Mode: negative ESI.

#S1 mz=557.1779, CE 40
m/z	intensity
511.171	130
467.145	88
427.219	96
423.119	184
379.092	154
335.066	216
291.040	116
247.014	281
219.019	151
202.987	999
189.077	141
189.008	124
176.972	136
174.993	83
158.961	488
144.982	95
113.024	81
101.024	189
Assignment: Mass differences fit CH2O2 to 511.171. Fragments with one fitting formula: 113.024 C5H5O3-, 101.024 C4H5O3-.

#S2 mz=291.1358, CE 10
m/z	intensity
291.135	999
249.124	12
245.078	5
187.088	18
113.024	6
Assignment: Ion formula probably C15H19N2O4-. (p = 0.85).
Fragment ions: 113.024: C5H5O3-; 187.088: C11H11N2O-; 249.124: C13H17N2O3-; 291.135: C15H19N2O4- precursor

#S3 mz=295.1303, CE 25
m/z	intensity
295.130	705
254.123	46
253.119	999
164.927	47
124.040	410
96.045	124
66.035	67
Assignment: Ion C14H19N2O5-, likely [M-H]- of C14H20N2O5; structure open. (p = 0.85).
Chance of each structure for C14H20N2O5 [M-H]-: CC(=O)NC(CCCCn1c(C=O)ccc1CO)C(=O)O (in silico): 0.10; something else: 0.90
Fragment ions: 66.035: C4H4N-; 96.045: C5H6NO-; 124.040: C6H6NO2-; 253.119: C12H17N2O4-; 295.130: C14H19N2O5- precursor

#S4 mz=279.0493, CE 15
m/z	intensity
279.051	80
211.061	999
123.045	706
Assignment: Ion C11H12NaO7-, likely [M-H+HCOONa]- of C10H12O5; structure open. This ion alone may not settle the call. (p = 0.83).
Fragment ions: 123.045: C7H7O2-; 211.061: C10H11O5-; 279.051: C11H12NaO7- precursor

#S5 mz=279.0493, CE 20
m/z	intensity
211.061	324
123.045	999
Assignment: Ion C11H12NaO7-, likely [M-H+HCOONa]- of C10H12O5; structure open. This ion alone may not settle the call. (p = 0.81).
Fragment ions: 123.045: C7H7O2-; 211.061: C10H11O5-

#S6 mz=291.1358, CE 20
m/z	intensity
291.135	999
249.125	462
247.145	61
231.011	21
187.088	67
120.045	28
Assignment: Tentatively 2-acetamido-6-benzamidohexanoic acid, CC(=O)NC(CCCCNC(=O)c1ccccc1)C(=O)O (C15H20N2O4, [M-H]-). (p = 0.55).
Chance of each structure for C15H20N2O4 [M-H]-: 2-acetamido-6-benzamidohexanoic acid, CC(=O)NC(CCCCNC(=O)c1ccccc1)C(=O)O: 0.55; something else: 0.45
Fragment ions: 120.045: C7H6NO-; 187.088: C11H11N2O-; 247.145: C14H19N2O2-; 249.125: C13H17N2O3-; 291.135: C15H19N2O4- precursor

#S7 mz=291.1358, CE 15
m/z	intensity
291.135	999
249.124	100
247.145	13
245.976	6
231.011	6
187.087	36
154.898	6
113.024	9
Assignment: Tentatively 2-acetamido-6-benzamidohexanoic acid, CC(=O)NC(CCCCNC(=O)c1ccccc1)C(=O)O (C15H20N2O4, [M-H]-). (p = 0.55).
Chance of each structure for C15H20N2O4 [M-H]-: 2-acetamido-6-benzamidohexanoic acid, CC(=O)NC(CCCCNC(=O)c1ccccc1)C(=O)O: 0.55; something else: 0.45
Fragment ions: 113.024: C5H5O3-; 187.087: C11H11N2O-; 247.145: C14H19N2O2-; 249.124: C13H17N2O3-; 291.135: C15H19N2O4- precursor

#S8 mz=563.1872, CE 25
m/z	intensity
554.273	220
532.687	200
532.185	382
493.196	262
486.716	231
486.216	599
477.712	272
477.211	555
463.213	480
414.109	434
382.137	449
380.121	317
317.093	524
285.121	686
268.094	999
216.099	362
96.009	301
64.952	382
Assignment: Fragments with one fitting formula: 96.009 C4H2NO2-.

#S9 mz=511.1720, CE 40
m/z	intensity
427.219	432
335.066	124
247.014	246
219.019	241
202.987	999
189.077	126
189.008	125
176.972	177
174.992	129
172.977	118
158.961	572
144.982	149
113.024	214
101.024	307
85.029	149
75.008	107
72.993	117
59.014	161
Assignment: Fragments with one fitting formula: 113.024 C5H5O3-, 101.024 C4H5O3-, 85.029 C4H5O2-, 75.008 C2H3O3-, 72.993 C2HO3-, 59.014 C2H3O2-.

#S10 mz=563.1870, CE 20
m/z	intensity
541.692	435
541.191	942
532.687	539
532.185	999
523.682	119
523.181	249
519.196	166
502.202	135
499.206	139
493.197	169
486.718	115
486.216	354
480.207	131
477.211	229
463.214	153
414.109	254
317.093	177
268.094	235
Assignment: Mass differences fit CO2 to 519.196.

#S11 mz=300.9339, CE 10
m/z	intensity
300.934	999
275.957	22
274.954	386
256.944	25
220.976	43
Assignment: Likely inorganic or metal-containing ion. A better scan would help confirm this. (p = 0.78).

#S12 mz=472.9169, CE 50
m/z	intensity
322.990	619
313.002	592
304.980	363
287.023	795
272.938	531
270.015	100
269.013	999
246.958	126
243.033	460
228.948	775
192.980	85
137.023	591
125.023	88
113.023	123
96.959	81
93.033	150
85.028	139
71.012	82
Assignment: Likely inorganic or metal-containing ion. A better scan would help confirm this. (p = 0.78).

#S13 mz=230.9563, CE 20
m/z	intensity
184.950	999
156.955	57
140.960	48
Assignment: Likely inorganic or metal-containing ion. (p = 0.80).

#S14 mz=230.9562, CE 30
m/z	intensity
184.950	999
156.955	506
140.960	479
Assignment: Likely inorganic or metal-containing ion. A better scan would help confirm this. (p = 0.78).

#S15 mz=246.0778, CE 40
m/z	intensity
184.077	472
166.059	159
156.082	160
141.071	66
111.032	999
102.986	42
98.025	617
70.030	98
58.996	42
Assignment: Ion C13H12NO4-, likely [M-H]- of C13H13NO4; structure open. (p = 0.86).
Chance of each structure for C13H13NO4 [M-H]-: 2-(2,5-dihydroxypyrrol-1-yl)-3-phenylpropanoic acid, O=C(O)C(Cc1ccccc1)n1c(O)ccc1O: 0.19; C=C1C(=O)NC(Cc2ccccc2)(C(=O)O)C1O: 0.03; something else: 0.78
Fragment ions: 70.030: C3H4NO-; 98.025: C4H4NO2-; 111.032: C5H5NO2-•; 141.071: C11H9-; 156.082: C11H10N-; 184.077: C12H10NO-

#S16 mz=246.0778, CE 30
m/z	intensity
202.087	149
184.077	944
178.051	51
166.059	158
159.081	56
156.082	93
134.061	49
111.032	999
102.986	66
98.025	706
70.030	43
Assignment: Ion C13H12NO4-, likely [M-H]- of C13H13NO4; structure open. (p = 0.89).
Chance of each structure for C13H13NO4 [M-H]-: 2-(2,5-dihydroxypyrrol-1-yl)-3-phenylpropanoic acid, O=C(O)C(Cc1ccccc1)n1c(O)ccc1O: 0.19; C=C1C(=O)NC(Cc2ccccc2)(C(=O)O)C1O: 0.03; something else: 0.78
Fragment ions: 70.030: C3H4NO-; 98.025: C4H4NO2-; 111.032: C5H5NO2-•; 134.061: C8H8NO-; 156.082: C11H10N-; 159.081: C11H11O-; 178.051: C9H8NO3-; 184.077: C12H10NO-; 202.087: C12H12NO2-

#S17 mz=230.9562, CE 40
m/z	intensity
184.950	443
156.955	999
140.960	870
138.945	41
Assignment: Likely inorganic or metal-containing ion. A better scan would help confirm this. (p = 0.78).

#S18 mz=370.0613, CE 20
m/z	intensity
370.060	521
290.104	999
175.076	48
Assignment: Mass differences fit SO3 to 290.104. Candidate ion formulas, none certain: C15H16NO8S- (score 0.79, explains 94%). Top candidate: [M-H]- of C15H17NO8S. If C15H16NO8S-: peaks explained: 290.104 C15H16NO5-, 175.076 C11H11O2-.

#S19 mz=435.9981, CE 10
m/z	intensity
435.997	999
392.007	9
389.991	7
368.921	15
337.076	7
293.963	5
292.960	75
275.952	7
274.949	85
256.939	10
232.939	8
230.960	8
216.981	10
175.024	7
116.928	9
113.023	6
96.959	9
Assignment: Likely inorganic or metal-containing ion. (p = 0.80).

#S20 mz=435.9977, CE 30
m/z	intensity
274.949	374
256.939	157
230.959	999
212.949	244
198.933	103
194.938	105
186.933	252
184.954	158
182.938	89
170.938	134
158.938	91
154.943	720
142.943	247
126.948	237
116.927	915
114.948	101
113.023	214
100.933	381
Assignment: Likely inorganic or metal-containing ion. (p = 0.80).

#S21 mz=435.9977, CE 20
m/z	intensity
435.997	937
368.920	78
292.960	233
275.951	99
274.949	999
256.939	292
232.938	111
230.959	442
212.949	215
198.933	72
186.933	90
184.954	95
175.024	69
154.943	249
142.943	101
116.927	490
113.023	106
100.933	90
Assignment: Likely inorganic or metal-containing ion. (p = 0.80).

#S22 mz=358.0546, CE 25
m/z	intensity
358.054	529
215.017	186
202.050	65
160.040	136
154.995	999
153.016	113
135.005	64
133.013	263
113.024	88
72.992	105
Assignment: Candidate ion formulas, none certain: C13H16N3O5S2- (score 0.60, explains 98%). Top candidate: [M-H]- of C13H17N3O5S2. If C13H16N3O5S2-: assigned ions: 160.040 C9H6NO2-, 153.016 C3H9N2OS2-, 133.013 C4H5O5-, 113.024 C5H5O3-, 72.992 C2HO3-.

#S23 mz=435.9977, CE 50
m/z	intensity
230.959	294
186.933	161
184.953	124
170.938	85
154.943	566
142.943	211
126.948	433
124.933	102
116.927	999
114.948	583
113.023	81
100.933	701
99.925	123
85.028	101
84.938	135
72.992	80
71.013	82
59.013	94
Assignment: Likely inorganic or metal-containing ion. A better scan would help confirm this. (p = 0.78).

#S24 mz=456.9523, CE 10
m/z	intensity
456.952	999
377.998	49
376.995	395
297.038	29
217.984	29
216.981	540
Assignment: Likely inorganic or metal-containing ion. (p = 0.80).

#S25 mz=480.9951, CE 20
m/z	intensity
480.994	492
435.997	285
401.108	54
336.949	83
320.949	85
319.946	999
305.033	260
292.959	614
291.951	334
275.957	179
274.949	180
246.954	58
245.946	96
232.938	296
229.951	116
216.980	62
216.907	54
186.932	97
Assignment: Likely inorganic or metal-containing ion. (p = 0.80).

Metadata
Source given for the study: Homo sapiens
Project: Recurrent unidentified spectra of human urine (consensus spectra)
